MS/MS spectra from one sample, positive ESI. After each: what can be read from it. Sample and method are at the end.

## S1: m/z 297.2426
'67.055' '62' C5H7+
'71.050' '100' C4H7O+
'79.055' '47' C6H7+
'81.071' '81' C6H9+
'85.065' '56' C5H9O+
'91.055' '49' C7H7+
'93.070' '78' C7H9+
'95.086' '64' C7H11+
'107.050' '34' C7H7O+ loss of C11H26O2
'107.086' '33' C8H11+ loss of C10H22O3
'119.086' '31' C9H11+ loss of C9H22O3
'121.102' '48' C9H13+ loss of C9H20O3
'175.148' '37'
'265.087' '41'
Best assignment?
Likely formula C18H32O3 ([M+H]+, ion C18H33O3+). Confidence 0.85. Collision energy 27.5.

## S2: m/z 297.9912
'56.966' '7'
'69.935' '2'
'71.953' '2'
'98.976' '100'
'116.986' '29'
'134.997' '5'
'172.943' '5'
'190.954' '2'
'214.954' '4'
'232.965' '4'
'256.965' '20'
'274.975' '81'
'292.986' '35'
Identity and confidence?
Likely inorganic or metal-containing ion. Confidence 0.80. Collision energy 27.5.

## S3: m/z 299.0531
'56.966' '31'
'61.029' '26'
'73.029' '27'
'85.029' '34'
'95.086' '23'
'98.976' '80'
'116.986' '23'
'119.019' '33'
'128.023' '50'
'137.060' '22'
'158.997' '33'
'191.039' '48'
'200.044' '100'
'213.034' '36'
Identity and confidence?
By mass alone: 95.086 C7H11+, 85.029 C4H5O2+, 73.029 C3H5O2+. Collision energy 27.5.

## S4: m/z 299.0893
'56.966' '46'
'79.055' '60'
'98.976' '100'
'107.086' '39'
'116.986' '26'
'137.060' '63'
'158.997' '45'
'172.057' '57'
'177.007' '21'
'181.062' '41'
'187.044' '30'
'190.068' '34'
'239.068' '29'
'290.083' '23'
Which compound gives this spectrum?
Best ion formula, uncertain: C15H16NaO5+. Much of the strong signal is not assigned to this ion. Collision energy 27.5.

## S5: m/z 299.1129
'67.055' '4'
'69.034' '10' C4H5O+
'79.055' '4'
'81.034' '4'
'81.071' '4'
'87.045' '5' C4H7O2+
'91.055' '13' C7H7+
'93.071' '4' C7H9+
'119.050' '25' C8H7O+ loss of C6H12O6
'137.024' '14' C7H5O3+ loss of C7H14O4
'137.058' '4'
'137.096' '8' C9H13O+ loss of C5H6O6
'147.044' '100' C9H7O2+ loss of C5H12O5
'161.060' '4' C10H9O2+ loss of C4H10O5
What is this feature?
Likely formula C14H18O7 ([M+H]+, ion C14H19O7+). Confidence 0.72. Collision energy 27.5.

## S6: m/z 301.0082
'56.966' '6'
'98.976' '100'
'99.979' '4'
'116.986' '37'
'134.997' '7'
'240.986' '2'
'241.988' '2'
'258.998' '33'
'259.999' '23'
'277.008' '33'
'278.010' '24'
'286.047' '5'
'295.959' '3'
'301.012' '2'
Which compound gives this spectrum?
Reads as calcium adduct ion (CaC13H11NO3S+). Confidence 0.52. Collision energy 27.5.

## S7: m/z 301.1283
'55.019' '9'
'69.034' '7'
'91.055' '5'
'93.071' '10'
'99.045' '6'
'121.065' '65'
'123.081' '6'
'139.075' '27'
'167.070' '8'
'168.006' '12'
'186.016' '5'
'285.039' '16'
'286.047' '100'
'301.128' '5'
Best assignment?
Likely formula C14H20O7 ([M+H]+, ion C14H21O7+). Collision energy 27.5.

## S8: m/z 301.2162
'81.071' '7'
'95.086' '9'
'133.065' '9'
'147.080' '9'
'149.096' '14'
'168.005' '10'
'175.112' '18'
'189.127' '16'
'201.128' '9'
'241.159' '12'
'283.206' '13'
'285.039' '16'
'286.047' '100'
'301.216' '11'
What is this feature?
Likely formula C20H28O2 ([M+H]+, ion C20H29O2+). Collision energy 27.5.

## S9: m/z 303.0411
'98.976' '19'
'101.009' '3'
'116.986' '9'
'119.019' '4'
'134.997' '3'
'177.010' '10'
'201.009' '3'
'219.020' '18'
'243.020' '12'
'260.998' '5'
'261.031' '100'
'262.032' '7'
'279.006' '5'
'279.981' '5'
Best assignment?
Tentative formulas, best first: C14H8FN2O5+, score 0.14; C12H12N2NaO4S+, score 0.13. Losses from the precursor: C2H2O to 261.031, C2H4O2 to 243.020. Collision energy 27.5.

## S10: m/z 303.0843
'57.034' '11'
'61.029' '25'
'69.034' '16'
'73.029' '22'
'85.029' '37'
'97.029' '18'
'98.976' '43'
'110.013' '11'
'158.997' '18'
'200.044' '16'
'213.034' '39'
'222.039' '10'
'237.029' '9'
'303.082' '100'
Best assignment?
By mass alone: 97.029 C5H5O2+, 85.029 C4H5O2+. Collision energy 27.5.

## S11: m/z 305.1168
'202.077' '6' C16H10+•
'219.080' '7' C16H11O+ loss of C4H6O2
'231.080' '13' C17H11O+ loss of C3H6O2
'245.096' '14' C18H13O+ loss of C2H4O2
'246.104' '5' C18H14O+•
'247.075' '12' C17H11O2+ loss of C3H6O
'261.091' '10' C18H13O2+ loss of C2H4O
'262.098' '17' C18H14O2+•
'273.091' '9' C19H13O2+ loss of CH4O
'274.098' '20'
'275.070' '5' C18H11O3+ loss of C2H6
'277.122' '6'
'290.093' '17'
'305.117' '100' precursor
Identity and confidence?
Composition C20H17O3+; not identified further. Confidence 0.99. Collision energy 27.5.

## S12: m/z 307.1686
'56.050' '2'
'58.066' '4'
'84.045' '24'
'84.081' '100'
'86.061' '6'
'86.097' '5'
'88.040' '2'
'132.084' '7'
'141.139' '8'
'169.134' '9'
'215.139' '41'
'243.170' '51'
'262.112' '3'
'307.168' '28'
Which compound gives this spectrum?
Tentative formulas, best first: C13H27N2O4S+, score 0.81. If right, neutral C13H26N2O4S, [M+H]+. Under C13H27N2O4S+: fragments: 243.170 C12H23N2O3+, 215.139 C10H19N2O3+, 169.134 C9H17N2O+, 141.139 C8H17N2+, 132.084 C6H14NS+, 86.097 C5H12N+, 86.061 C4H8NO+, 84.081 C5H10N+, 84.045 C4H6NO+. Collision energy 27.5.

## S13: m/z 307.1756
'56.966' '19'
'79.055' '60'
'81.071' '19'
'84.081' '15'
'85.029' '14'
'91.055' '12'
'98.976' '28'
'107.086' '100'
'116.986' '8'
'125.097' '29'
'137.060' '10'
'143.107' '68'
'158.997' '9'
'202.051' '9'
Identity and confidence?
By mass alone: 143.107 C8H15O2+, 125.097 C8H13O+, 107.086 C8H11+, 91.055 C7H7+, 85.029 C4H5O2+, 84.081 C5H10N+. Commonly read as 84.081 (lysine or pipecolate immonium), though other structures fit. Collision energy 27.5.

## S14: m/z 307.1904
'57.034' '99' C3H5O+
'67.055' '60' C5H7+
'79.055' '39' C6H7+
'81.071' '51' C6H9+
'83.050' '82' C5H7O+
'91.055' '54' C7H7+
'93.071' '43' C7H9+
'95.086' '36' C7H11+
'105.070' '37' C8H9+
'107.050' '100' C7H7O+
'109.065' '35' C7H9O+ loss of C11H18O3
'111.044' '46' C6H7O2+ loss of C12H20O2
'233.154' '48' C15H21O2+ loss of C3H6O2
'289.180' '89' C18H25O3+ loss of H2O
Best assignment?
A weak lead: FA 18:5;O2, C18H26O4, [M+H]+. Confidence 0.50. Collision energy 27.5.

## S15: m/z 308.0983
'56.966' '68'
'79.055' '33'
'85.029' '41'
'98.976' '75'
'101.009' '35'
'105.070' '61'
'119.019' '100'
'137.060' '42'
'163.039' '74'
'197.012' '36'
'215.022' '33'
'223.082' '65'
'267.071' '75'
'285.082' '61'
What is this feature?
By mass alone: 105.070 C8H9+, 85.029 C4H5O2+. Collision energy 27.5.

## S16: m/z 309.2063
'67.055' '32' C5H7+
'79.055' '26' C6H7+
'81.071' '53' C6H9+
'91.055' '30' C7H7+
'93.071' '32' C7H9+
'95.086' '40' C7H11+
'97.065' '24' C6H9O+
'119.050' '22' C8H7O+ loss of C10H22O3
'121.065' '28' C8H9O+ loss of C10H20O3
'147.044' '100' C9H7O2+ loss of C9H22O2
'163.039' '47' C9H7O3+ loss of C9H22O
'263.107' '28'
'278.130' '47'
'291.195' '32' C18H27O3+ loss of H2O
Identity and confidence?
Likely formula C18H28O4 ([M+H]+, ion C18H29O4+). Confidence 0.77. Collision energy 27.5.

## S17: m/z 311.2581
'55.055' '38' C4H7+
'57.034' '15' C3H5O+
'57.071' '19' C4H9+
'67.055' '5' C5H7+
'69.071' '42' C5H9+
'71.086' '13' C5H11+
'81.071' '9' C6H9+
'83.086' '36' C6H11+
'85.102' '5' C6H13+
'95.086' '5' C7H11+
'97.102' '24' C7H13+
'111.117' '7' C8H15+
'121.101' '5' C9H13+ loss of C10H22O3
'311.258' '100' precursor
Best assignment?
A weak lead: MG 16:1, C19H36O4, [M+H-H2O]+. Confidence 0.52. Collision energy 27.5.

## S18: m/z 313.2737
'55.055' '5' C4H7+
'57.034' '17' C3H5O+
'57.071' '42' C4H9+
'67.055' '8' C5H7+
'69.071' '7' C5H9+
'71.086' '29' C5H11+
'81.071' '12' C6H9+
'83.086' '9' C6H11+
'85.102' '14' C6H13+
'95.086' '16' C7H11+
'97.102' '5' C7H13+
'109.102' '7' C8H13+
'257.248' '4' C16H33O2+ loss of C3H4O
'313.274' '100' precursor
Best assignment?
Likely the lipid MG 16:0 (C19H38O4, [M+H-H2O]+). Confidence 0.84. Collision energy 27.5.

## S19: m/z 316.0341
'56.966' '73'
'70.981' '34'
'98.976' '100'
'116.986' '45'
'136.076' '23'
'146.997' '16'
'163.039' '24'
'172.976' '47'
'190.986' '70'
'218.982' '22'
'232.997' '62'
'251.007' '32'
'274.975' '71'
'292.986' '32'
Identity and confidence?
Reads as calcium adduct ion (CaC10H14NO8+). Confidence 0.64. Collision energy 27.5.

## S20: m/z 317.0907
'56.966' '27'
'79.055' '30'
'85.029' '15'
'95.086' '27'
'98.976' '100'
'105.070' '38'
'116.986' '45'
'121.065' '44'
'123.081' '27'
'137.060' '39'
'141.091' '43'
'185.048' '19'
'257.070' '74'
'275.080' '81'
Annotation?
Losses from the precursor: C2H2O to 275.080, C2H4O2 to 257.070, C5H8O4 to 185.048. By mass alone: 141.091 C8H13O2+, 123.081 C8H11O+, 121.065 C8H9O+, 105.070 C8H9+, 95.086 C7H11+, 85.029 C4H5O2+. Collision energy 27.5.

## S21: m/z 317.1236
'56.966' '13'
'84.082' '9'
'85.029' '28' C4H5O2+
'98.976' '26'
'109.065' '10' C7H9O+
'133.065' '11' C9H9O+ loss of C5H12O7
'137.060' '100' C8H9O2+ loss of C6H12O6
'151.076' '11' C9H11O2+ loss of C5H10O6
'161.060' '32' C10H9O2+ loss of C4H12O6
'165.055' '10' C9H9O3+ loss of C5H12O5
'175.076' '9' C11H11O2+ loss of C3H10O6
'179.070' '12' C10H11O3+ loss of C4H10O5
'203.070' '22' C12H11O3+ loss of C2H10O5
'263.092' '14' C14H15O5+ loss of 3 H2O
Identity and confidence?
Tentatively Hydroxytyrosol 1-O-glucoside, OCC1OC(OCCc2ccc(O)c(O)c2)C(O)C(O)C1O or a related isomer (C14H20O8, [M+H]+). Confidence 0.52. Collision energy 27.5.
Chance of each structure for C14H20O8 [M+H]+: Hydroxytyrosol 1-O-glucoside, OCC1OC(OCCc2ccc(O)c(O)c2)C(O)C(O)C1O 0.10 | other 0.90

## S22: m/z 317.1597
'69.034' '15' C4H5O+
'79.055' '25' C6H7+
'85.029' '39' C4H5O2+
'93.071' '11' C7H9+
'95.086' '11' C7H11+
'97.029' '13' C5H5O2+
'105.070' '49' C8H9+
'109.065' '27' C7H9O+
'137.060' '58' C8H9O2+ loss of C7H16O5
'137.096' '71' C9H13O+ loss of C6H12O6
'139.112' '14' C9H15O+ loss of C6H10O6
'155.107' '100' C9H15O2+ loss of C6H10O5
'287.128' '14'
'299.128' '15'
Which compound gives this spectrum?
Likely formula C15H24O7 ([M+H]+, ion C15H25O7+). Confidence 0.73. Collision energy 27.5.

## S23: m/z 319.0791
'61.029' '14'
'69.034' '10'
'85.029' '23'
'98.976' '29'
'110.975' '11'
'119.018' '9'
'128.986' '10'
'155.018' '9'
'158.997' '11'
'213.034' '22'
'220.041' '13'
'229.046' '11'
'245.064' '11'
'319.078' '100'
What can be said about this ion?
Best ion formula, uncertain: C14H16NaO7+. Collision energy 27.5.

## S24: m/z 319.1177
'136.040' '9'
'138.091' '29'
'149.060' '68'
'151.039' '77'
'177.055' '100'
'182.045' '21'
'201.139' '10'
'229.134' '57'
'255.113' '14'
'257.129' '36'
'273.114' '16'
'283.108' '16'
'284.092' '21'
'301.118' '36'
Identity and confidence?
Likely formula C17H18O6 ([M+H]+, ion C17H19O6+). Collision energy 27.5.

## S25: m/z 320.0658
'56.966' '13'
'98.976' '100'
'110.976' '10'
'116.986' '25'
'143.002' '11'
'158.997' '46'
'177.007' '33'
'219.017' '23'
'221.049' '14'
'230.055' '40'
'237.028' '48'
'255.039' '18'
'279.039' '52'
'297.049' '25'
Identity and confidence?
Reads as calcium adduct ion (CaC10H18NO8+). Confidence 0.56. Collision energy 27.5.

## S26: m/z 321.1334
'67.055' '33' C5H7+
'95.086' '48' C7H11+
'136.076' '59'
'137.060' '80' C8H9O2+ loss of C9H12O4
'149.060' '47' C9H9O2+ loss of C8H12O4
'164.071' '100'
'165.055' '84' C9H9O3+ loss of C8H12O3
'182.081' '79'
'213.091' '54' C14H13O2+ loss of C3H8O4
'239.107' '34' C16H15O2+ loss of CH6O4
'257.117' '45' C16H17O3+ loss of CH2O2 + H2O
'275.128' '100' C16H19O4+ loss of CH2O2
'303.123' '39' C17H19O5+ loss of H2O
'321.134' '60' precursor
Best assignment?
Composition C17H21O6+; not identified further. Confidence 0.97. Collision energy 27.5.

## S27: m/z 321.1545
'67.055' '15' C5H7+
'79.055' '46' C6H7+
'81.071' '12' C6H9+
'85.029' '14' C4H5O2+
'93.071' '17' C7H9+
'95.086' '47' C7H11+
'98.976' '31'
'105.070' '77' C8H9+
'114.103' '15'
'123.081' '47' C8H11O+ loss of C6H14O7
'141.091' '100' C8H13O2+ loss of C6H12O6
'158.997' '20'
'164.071' '13'
'242.073' '16'
Identity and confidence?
Likely formula C14H24O8 ([M+H]+, ion C14H25O8+). Confidence 0.79. Collision energy 27.5.

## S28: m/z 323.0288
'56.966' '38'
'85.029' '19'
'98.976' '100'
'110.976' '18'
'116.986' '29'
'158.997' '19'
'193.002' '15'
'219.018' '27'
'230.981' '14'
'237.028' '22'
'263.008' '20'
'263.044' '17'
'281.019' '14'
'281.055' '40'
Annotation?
Reads as calcium adduct ion (CaC9H15O10+). Confidence 0.64. Collision energy 27.5.

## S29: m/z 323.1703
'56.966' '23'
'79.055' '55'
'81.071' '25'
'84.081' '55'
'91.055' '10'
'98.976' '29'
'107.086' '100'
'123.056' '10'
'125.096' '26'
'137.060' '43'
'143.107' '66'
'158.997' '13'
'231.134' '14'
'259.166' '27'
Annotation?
Losses from the precursor: C6H12O6 to 143.107. By mass alone: 143.107 C8H15O2+, 125.096 C8H13O+, 123.056 C6H7N2O+, 107.086 C8H11+, 91.055 C7H7+, 84.081 C5H10N+, 81.071 C6H9+. Commonly read as 84.081 (lysine or pipecolate immonium), though other structures fit. Collision energy 27.5.

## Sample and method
Source given for the study: Forsythia viridissima
MS platform: Q Exactive
Data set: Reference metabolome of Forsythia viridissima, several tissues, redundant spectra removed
